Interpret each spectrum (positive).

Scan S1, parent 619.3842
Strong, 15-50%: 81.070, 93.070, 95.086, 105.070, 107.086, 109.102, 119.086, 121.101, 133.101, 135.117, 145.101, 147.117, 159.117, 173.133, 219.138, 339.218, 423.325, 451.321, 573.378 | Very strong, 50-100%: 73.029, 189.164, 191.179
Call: [M+H]+ of C35H54O9; a weak lead is CC1(C(=O)O)CCC2(C(=O)O)CCC3(C)C(=CCC4C5(C)CCC(OC6OCC(O)C(O)C6O)C(C)(C)C5CCC43C)C2C1 or something close to it. Likely class: Prenol lipids. CE 27.5.
Structure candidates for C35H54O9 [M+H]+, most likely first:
- CC1(C(=O)O)CCC2(C(=O)O)CCC3(C)C(=CCC4C5(C)CCC(OC6OCC(O)C(O)C6O)C(C)(C)C5CCC43C)C2C1, p=15%
- other, p=85%
Fragment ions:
- 73.029 C3H5O2+
- 81.070 C6H9+
- 93.070 C7H9+
- 95.086 C7H11+
- 105.070 C8H9+
- 107.086 C8H11+
- 109.102 C8H13+
- 119.086 C9H11+
- 121.101 C9H13+
- 133.101 C10H13+
- 135.117 C10H15+
- 145.101 C11H13+
- 147.117 C11H15+
- 159.117 C12H15+
- 173.133 C13H17+
- 189.164 C14H21+
- 191.179 C14H23+
- 219.138 C14H19O2+
- 339.218 C19H31O5+
- 423.325 C29H43O2+
- 451.321 C30H43O3+
- 573.378 C34H53O7+

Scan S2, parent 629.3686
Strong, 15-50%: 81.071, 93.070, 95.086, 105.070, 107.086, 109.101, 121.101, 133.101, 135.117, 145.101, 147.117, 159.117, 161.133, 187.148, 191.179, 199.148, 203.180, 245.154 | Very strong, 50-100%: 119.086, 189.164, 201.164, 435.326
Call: [M+H-2H2O]+ of C36H56O11; a weak lead is CC1(C)CCC2(C(=O)O)CCC3(C)C(=CCC4C5(C)CC(O)C(OC6OC(C(=O)O)C(O)C(O)C6O)C(C)(CO)C5CCC43C)C2C1 or something close to it. CE 27.5.
Fragment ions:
- 81.071 C6H9+
- 93.070 C7H9+
- 95.086 C7H11+
- 105.070 C8H9+
- 107.086 C8H11+
- 109.101 C8H13+
- 119.086 C9H11+
- 121.101 C9H13+
- 133.101 C10H13+
- 135.117 C10H15+
- 145.101 C11H13+
- 147.117 C11H15+
- 159.117 C12H15+
- 161.133 C12H17+
- 187.148 C14H19+
- 189.164 C14H21+
- 191.179 C14H23+
- 199.148 C15H19+
- 201.164 C15H21+
- 203.180 C15H23+
- 245.154 C16H21O2+
- 435.326 C30H43O2+

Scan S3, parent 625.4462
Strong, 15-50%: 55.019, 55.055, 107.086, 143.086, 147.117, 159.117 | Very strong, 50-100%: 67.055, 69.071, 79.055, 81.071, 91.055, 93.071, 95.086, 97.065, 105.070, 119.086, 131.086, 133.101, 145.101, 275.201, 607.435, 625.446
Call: Ion formula probably C39H61O6+. CE 27.5.
Fragment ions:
- 55.019 C3H3O+
- 55.055 C4H7+
- 67.055 C5H7+
- 69.071 C5H9+
- 79.055 C6H7+
- 81.071 C6H9+
- 91.055 C7H7+
- 93.071 C7H9+
- 95.086 C7H11+
- 97.065 C6H9O+
- 105.070 C8H9+
- 107.086 C8H11+
- 119.086 C9H11+
- 131.086 C10H11+
- 133.101 C10H13+
- 143.086 C11H11+
- 145.101 C11H13+
- 147.117 C11H15+
- 159.117 C12H15+
- 275.201 C18H27O2+
- 607.435 C39H59O5+
- 625.446 precursor

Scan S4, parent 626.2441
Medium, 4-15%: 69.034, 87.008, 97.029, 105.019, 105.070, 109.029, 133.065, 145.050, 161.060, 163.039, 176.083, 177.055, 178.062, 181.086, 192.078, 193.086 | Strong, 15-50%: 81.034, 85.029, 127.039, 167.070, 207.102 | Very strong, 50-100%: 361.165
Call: Ion formula probably C29H40NO14+. CE 27.5.
Fragment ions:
- 69.034 C4H5O+
- 81.034 C5H5O+
- 85.029 C4H5O2+
- 87.008 C3H3O3+
- 97.029 C5H5O2+
- 105.019 C3H5O4+
- 105.070 C8H9+
- 109.029 C6H5O2+
- 127.039 C6H7O3+
- 133.065 C9H9O+
- 145.050 C6H9O4+
- 161.060 C10H9O2+
- 163.039 C9H7O3+
- 167.070 C9H11O3+
- 176.083 C11H12O2+•
- 177.055 C10H9O3+
- 178.062 C10H10O3+•
- 181.086 C10H13O3+
- 192.078 C11H12O3+•
- 193.086 C11H13O3+
- 207.102 C12H15O3+
- 361.165 C20H25O6+

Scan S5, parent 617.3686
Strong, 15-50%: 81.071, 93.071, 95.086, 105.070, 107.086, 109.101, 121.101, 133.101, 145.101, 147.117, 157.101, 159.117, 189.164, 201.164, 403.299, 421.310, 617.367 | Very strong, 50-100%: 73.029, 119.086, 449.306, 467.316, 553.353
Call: Likely formula C35H52O9 ([M+H]+, ion C35H53O9+). CE 27.5.
Fragment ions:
- 73.029 C3H5O2+
- 81.071 C6H9+
- 93.071 C7H9+
- 95.086 C7H11+
- 105.070 C8H9+
- 107.086 C8H11+
- 109.101 C8H13+
- 119.086 C9H11+
- 121.101 C9H13+
- 133.101 C10H13+
- 145.101 C11H13+
- 147.117 C11H15+
- 157.101 C12H13+
- 159.117 C12H15+
- 189.164 C14H21+
- 201.164 C15H21+
- 403.299 C29H39O+
- 421.310 C29H41O2+
- 449.306 C30H41O3+
- 467.316 C30H43O4+
- 553.353 C34H49O6+
- 617.367 precursor

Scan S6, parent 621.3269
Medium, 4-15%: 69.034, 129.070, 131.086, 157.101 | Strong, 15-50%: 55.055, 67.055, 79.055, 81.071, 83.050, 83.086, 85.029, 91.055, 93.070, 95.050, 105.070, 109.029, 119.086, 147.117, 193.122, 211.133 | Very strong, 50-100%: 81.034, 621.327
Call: Ion formula probably C33H49O11+. CE 27.5.
Fragment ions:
- 55.055 C4H7+
- 67.055 C5H7+
- 69.034 C4H5O+
- 79.055 C6H7+
- 81.034 C5H5O+
- 81.071 C6H9+
- 83.050 C5H7O+
- 83.086 C6H11+
- 85.029 C4H5O2+
- 91.055 C7H7+
- 93.070 C7H9+
- 95.050 C6H7O+
- 105.070 C8H9+
- 109.029 C6H5O2+
- 119.086 C9H11+
- 129.070 C10H9+
- 131.086 C10H11+
- 147.117 C11H15+
- 157.101 C12H13+
- 193.122 C12H17O2+
- 211.133 C12H19O3+
- 621.327 precursor

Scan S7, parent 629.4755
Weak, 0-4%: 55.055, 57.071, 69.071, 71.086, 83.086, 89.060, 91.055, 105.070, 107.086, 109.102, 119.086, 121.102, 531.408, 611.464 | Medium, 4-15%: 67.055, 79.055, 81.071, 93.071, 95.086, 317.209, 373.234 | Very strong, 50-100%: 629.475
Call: Ion formula probably C37H66NaO6+. CE 27.5.
Fragment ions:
- 55.055 C4H7+
- 57.071 C4H9+
- 67.055 C5H7+
- 69.071 C5H9+
- 71.086 C5H11+
- 79.055 C6H7+
- 81.071 C6H9+
- 83.086 C6H11+
- 91.055 C7H7+
- 93.071 C7H9+
- 95.086 C7H11+
- 105.070 C8H9+
- 107.086 C8H11+
- 109.102 C8H13+
- 119.086 C9H11+
- 121.102 C9H13+
- 317.209 C18H30NaO3+
- 611.464 C37H64NaO5+
- 629.475 precursor

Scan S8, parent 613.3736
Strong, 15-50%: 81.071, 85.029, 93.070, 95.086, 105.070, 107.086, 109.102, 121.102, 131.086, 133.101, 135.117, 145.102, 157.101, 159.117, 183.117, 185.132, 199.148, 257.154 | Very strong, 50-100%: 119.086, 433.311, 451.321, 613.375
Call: Ion formula probably C36H53O8+. CE 27.5.
Fragment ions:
- 81.071 C6H9+
- 85.029 C4H5O2+
- 93.070 C7H9+
- 95.086 C7H11+
- 105.070 C8H9+
- 107.086 C8H11+
- 109.102 C8H13+
- 119.086 C9H11+
- 121.102 C9H13+
- 131.086 C10H11+
- 133.101 C10H13+
- 135.117 C10H15+
- 145.102 C11H13+
- 157.101 C12H13+
- 159.117 C12H15+
- 183.117 C14H15+
- 185.132 C14H17+
- 199.148 C15H19+
- 257.154 C17H21O2+
- 433.311 C30H41O2+
- 451.321 C30H43O3+
- 613.375 precursor

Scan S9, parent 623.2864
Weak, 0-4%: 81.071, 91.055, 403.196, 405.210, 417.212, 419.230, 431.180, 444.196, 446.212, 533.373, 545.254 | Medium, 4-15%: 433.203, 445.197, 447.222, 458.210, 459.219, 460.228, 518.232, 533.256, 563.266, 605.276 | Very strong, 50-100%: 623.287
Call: Ion formula probably C36H39N4O6+. CE 27.5.
Fragment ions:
- 81.071 C6H9+
- 91.055 C7H7+
- 405.210 C29H27NO+•
- 419.230 C21H31N4O5+
- 431.180 C34H23+
- 444.196 C31H26NO2+
- 446.212 C31H28NO2+
- 460.228 C32H30NO2+
- 533.256 C33H33N4O3+
- 545.254 C34H33N4O3+
- 563.266 C34H35N4O4+
- 605.276 C36H37N4O5+
- 623.287 precursor

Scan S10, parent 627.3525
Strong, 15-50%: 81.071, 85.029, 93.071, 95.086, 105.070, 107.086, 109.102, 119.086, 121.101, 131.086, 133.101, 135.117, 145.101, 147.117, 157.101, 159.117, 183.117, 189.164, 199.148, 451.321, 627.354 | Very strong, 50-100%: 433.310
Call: Ion formula probably C36H51O9+. CE 27.5.
Fragment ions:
- 81.071 C6H9+
- 85.029 C4H5O2+
- 93.071 C7H9+
- 95.086 C7H11+
- 105.070 C8H9+
- 107.086 C8H11+
- 109.102 C8H13+
- 119.086 C9H11+
- 121.101 C9H13+
- 131.086 C10H11+
- 133.101 C10H13+
- 135.117 C10H15+
- 145.101 C11H13+
- 147.117 C11H15+
- 157.101 C12H13+
- 159.117 C12H15+
- 183.117 C14H15+
- 189.164 C14H21+
- 199.148 C15H19+
- 433.310 C30H41O2+
- 451.321 C30H43O3+
- 627.354 precursor

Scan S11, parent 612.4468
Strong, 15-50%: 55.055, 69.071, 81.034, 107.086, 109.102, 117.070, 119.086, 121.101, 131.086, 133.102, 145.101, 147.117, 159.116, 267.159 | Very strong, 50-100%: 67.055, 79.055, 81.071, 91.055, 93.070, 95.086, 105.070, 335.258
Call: Likely formula C34H58O8 ([M+NH4]+, ion C34H62NO8+). CE 27.5.
Fragment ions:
- 55.055 C4H7+
- 67.055 C5H7+
- 69.071 C5H9+
- 79.055 C6H7+
- 81.034 C5H5O+
- 81.071 C6H9+
- 91.055 C7H7+
- 93.070 C7H9+
- 95.086 C7H11+
- 105.070 C8H9+
- 107.086 C8H11+
- 109.102 C8H13+
- 117.070 C9H9+
- 119.086 C9H11+
- 121.101 C9H13+
- 131.086 C10H11+
- 133.102 C10H13+
- 145.101 C11H13+
- 147.117 C11H15+
- 159.116 C12H15+
- 267.159 C15H23O4+
- 335.258 C21H35O3+

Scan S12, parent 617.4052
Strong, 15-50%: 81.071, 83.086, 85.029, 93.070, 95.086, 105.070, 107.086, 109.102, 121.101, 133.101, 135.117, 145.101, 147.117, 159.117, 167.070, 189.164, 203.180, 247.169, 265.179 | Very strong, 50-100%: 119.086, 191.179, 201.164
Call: Likely formula C36H56O8 ([M+H]+, ion C36H57O8+). CE 27.5.
Fragment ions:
- 81.071 C6H9+
- 83.086 C6H11+
- 85.029 C4H5O2+
- 93.070 C7H9+
- 95.086 C7H11+
- 105.070 C8H9+
- 107.086 C8H11+
- 109.102 C8H13+
- 119.086 C9H11+
- 121.101 C9H13+
- 133.101 C10H13+
- 135.117 C10H15+
- 145.101 C11H13+
- 147.117 C11H15+
- 159.117 C12H15+
- 167.070 C9H11O3+
- 189.164 C14H21+
- 191.179 C14H23+
- 201.164 C15H21+
- 203.180 C15H23+
- 247.169 C16H23O2+

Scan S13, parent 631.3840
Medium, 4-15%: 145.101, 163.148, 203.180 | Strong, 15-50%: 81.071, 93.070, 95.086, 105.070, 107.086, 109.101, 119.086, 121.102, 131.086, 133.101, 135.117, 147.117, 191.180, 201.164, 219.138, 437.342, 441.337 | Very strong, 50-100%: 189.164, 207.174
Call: [M+H-H2O]+ of C36H56O10; a weak lead is CC1(C)CC(O)C2(C(=O)O)CCC3(C)C(=CCC4C5(C)CCC(OC6OC(C(=O)O)C(O)C(O)C6O)C(C)(C)C5CCC43C)C2C1 or something close to it. CE 27.5.
Fragment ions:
- 81.071 C6H9+
- 93.070 C7H9+
- 95.086 C7H11+
- 105.070 C8H9+
- 107.086 C8H11+
- 109.101 C8H13+
- 119.086 C9H11+
- 121.102 C9H13+
- 131.086 C10H11+
- 133.101 C10H13+
- 135.117 C10H15+
- 145.101 C11H13+
- 147.117 C11H15+
- 163.148 C12H19+
- 189.164 C14H21+
- 191.180 C14H23+
- 201.164 C15H21+
- 203.180 C15H23+
- 207.174 C14H23O+
- 219.138 C14H19O2+
- 437.342 C30H45O2+
- 441.337 C29H45O3+

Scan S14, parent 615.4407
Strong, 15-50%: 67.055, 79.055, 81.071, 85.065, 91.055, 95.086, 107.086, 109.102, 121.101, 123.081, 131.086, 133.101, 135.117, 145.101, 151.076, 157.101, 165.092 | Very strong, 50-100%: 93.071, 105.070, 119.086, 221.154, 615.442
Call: Ion formula probably C41H59O4+. CE 27.5.
Fragment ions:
- 67.055 C5H7+
- 79.055 C6H7+
- 81.071 C6H9+
- 85.065 C5H9O+
- 91.055 C7H7+
- 93.071 C7H9+
- 95.086 C7H11+
- 105.070 C8H9+
- 107.086 C8H11+
- 109.102 C8H13+
- 119.086 C9H11+
- 121.101 C9H13+
- 123.081 C8H11O+
- 131.086 C10H11+
- 133.101 C10H13+
- 135.117 C10H15+
- 145.101 C11H13+
- 151.076 C9H11O2+
- 157.101 C12H13+
- 165.092 C10H13O2+
- 221.154 C14H21O2+
- 615.442 precursor

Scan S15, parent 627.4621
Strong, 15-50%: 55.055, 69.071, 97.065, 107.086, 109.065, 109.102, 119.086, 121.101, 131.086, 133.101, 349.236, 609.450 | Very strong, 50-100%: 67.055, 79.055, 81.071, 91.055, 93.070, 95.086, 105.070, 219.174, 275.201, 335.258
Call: Ion formula probably C39H63O6+. CE 27.5.
Fragment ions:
- 55.055 C4H7+
- 67.055 C5H7+
- 69.071 C5H9+
- 79.055 C6H7+
- 81.071 C6H9+
- 91.055 C7H7+
- 93.070 C7H9+
- 95.086 C7H11+
- 97.065 C6H9O+
- 105.070 C8H9+
- 107.086 C8H11+
- 109.065 C7H9O+
- 109.102 C8H13+
- 119.086 C9H11+
- 121.101 C9H13+
- 131.086 C10H11+
- 133.101 C10H13+
- 219.174 C15H23O+
- 275.201 C18H27O2+
- 335.258 C21H35O3+

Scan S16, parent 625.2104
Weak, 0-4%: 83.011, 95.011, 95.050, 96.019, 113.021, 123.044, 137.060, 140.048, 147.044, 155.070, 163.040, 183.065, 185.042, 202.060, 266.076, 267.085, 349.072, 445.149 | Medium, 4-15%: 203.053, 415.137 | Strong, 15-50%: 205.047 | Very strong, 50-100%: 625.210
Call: Ion formula probably C27H38NaO15+. CE 27.5.
Fragment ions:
- 95.011 C3H4NaO2+
- 95.050 C6H7O+
- 113.021 C3H6NaO3+
- 123.044 C7H7O2+
- 137.060 C8H9O2+
- 147.044 C9H7O2+
- 155.070 C8H11O3+
- 183.065 C9H11O4+
- 185.042 C6H10NaO5+
- 203.053 C6H12NaO6+
- 205.047 C9H10NaO4+
- 267.085 C11H16NaO6+
- 415.137 C20H24NaO8+
- 445.149 C21H26NaO9+
- 625.210 precursor

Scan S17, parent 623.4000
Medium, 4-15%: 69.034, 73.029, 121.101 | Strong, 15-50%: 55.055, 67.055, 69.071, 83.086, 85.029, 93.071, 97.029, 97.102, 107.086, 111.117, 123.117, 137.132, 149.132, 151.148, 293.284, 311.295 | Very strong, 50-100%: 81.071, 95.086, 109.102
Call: Ion formula probably C31H59O12+. CE 27.5.
Fragment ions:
- 55.055 C4H7+
- 67.055 C5H7+
- 69.034 C4H5O+
- 69.071 C5H9+
- 73.029 C3H5O2+
- 81.071 C6H9+
- 83.086 C6H11+
- 85.029 C4H5O2+
- 93.071 C7H9+
- 95.086 C7H11+
- 97.029 C5H5O2+
- 97.102 C7H13+
- 107.086 C8H11+
- 109.102 C8H13+
- 111.117 C8H15+
- 121.101 C9H13+
- 123.117 C9H15+
- 137.132 C10H17+
- 149.132 C11H17+
- 151.148 C11H19+
- 293.284 C20H37O+
- 311.295 C20H39O2+

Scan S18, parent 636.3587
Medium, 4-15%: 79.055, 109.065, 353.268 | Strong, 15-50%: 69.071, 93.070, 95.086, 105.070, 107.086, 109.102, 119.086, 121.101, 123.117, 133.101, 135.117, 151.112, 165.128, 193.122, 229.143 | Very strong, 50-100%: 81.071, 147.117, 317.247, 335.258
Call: Ranked ion formulas (unconfirmed): C30H54NO13+, score 0.74. Top candidate: [M+NH4]+ of C30H50O13. Assuming C30H54NO13+: peaks explained: 335.258 C21H35O3+, 317.247 C21H33O2+, 229.143 C12H21O4+, 193.122 C12H17O2+, 165.128 C11H17O+, 151.112 C10H15O+, 147.117 C11H15+, 135.117 C10H15+, 133.101 C10H13+, 123.117 C9H15+, 121.101 C9H13+, 119.086 C9H11+, 109.102 C8H13+, 109.065 C7H9O+, 107.086 C8H11+, 105.070 C8H9+, 95.086 C7H11+, 93.070 C7H9+, 81.071 C6H9+, 79.055 C6H7+, 69.071 C5H9+. CE 27.5.

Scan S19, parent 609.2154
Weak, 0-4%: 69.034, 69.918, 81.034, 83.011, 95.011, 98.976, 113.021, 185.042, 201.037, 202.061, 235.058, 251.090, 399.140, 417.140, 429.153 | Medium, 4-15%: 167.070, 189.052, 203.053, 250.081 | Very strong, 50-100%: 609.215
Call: Ion formula probably C27H38NaO14+. CE 27.5.
Fragment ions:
- 69.034 C4H5O+
- 81.034 C5H5O+
- 83.011 C2H4NaO2+
- 95.011 C3H4NaO2+
- 113.021 C3H6NaO3+
- 167.070 C9H11O3+
- 185.042 C6H10NaO5+
- 189.052 C9H10NaO3+
- 201.037 C6H10NaO6+
- 203.053 C6H12NaO6+
- 235.058 C10H12NaO5+
- 250.081 C11H15NaO5+•
- 251.090 C11H16NaO5+
- 417.140 C18H25O11+
- 429.153 C21H26NaO8+
- 609.215 precursor

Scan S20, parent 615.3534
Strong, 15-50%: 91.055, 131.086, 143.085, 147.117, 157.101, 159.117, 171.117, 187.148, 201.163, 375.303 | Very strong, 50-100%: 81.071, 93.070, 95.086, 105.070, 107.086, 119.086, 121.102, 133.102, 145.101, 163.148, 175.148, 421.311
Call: Ion formula probably C35H51O9+. CE 27.5.
Fragment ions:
- 81.071 C6H9+
- 91.055 C7H7+
- 93.070 C7H9+
- 95.086 C7H11+
- 105.070 C8H9+
- 107.086 C8H11+
- 119.086 C9H11+
- 121.102 C9H13+
- 131.086 C10H11+
- 133.102 C10H13+
- 143.085 C11H11+
- 145.101 C11H13+
- 147.117 C11H15+
- 157.101 C12H13+
- 159.117 C12H15+
- 163.148 C12H19+
- 171.117 C13H15+
- 175.148 C13H19+
- 187.148 C14H19+
- 201.163 C15H21+
- 421.311 C29H41O2+

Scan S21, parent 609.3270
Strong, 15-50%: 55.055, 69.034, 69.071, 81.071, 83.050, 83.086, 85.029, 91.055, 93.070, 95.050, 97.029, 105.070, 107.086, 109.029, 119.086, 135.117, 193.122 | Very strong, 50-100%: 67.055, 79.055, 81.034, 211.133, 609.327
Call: Ion formula probably C32H49O11+. CE 27.5.
Fragment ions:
- 55.055 C4H7+
- 67.055 C5H7+
- 69.034 C4H5O+
- 69.071 C5H9+
- 79.055 C6H7+
- 81.034 C5H5O+
- 81.071 C6H9+
- 83.050 C5H7O+
- 83.086 C6H11+
- 85.029 C4H5O2+
- 91.055 C7H7+
- 93.070 C7H9+
- 95.050 C6H7O+
- 97.029 C5H5O2+
- 105.070 C8H9+
- 107.086 C8H11+
- 109.029 C6H5O2+
- 119.086 C9H11+
- 135.117 C10H15+
- 193.122 C12H17O2+
- 211.133 C12H19O3+
- 609.327 precursor

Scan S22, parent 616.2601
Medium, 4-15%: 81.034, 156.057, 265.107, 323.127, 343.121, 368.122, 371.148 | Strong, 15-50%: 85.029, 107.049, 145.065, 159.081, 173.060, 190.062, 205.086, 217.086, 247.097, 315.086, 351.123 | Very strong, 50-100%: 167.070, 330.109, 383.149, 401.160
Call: Likely formula C28H38O14 ([M+NH4]+, ion C28H42NO14+). CE 27.5.
Fragment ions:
- 81.034 C5H5O+
- 85.029 C4H5O2+
- 107.049 C7H7O+
- 145.065 C10H9O+
- 156.057 C11H8O+•
- 159.081 C11H11O+
- 167.070 C9H11O3+
- 173.060 C11H9O2+
- 190.062 C11H10O3+•
- 205.086 C12H13O3+
- 217.086 C13H13O3+
- 247.097 C14H15O4+
- 265.107 C14H17O5+
- 315.086 C17H15O6+

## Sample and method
Source given for the study: Ilex latifolia
MS platform: Q Exactive
Data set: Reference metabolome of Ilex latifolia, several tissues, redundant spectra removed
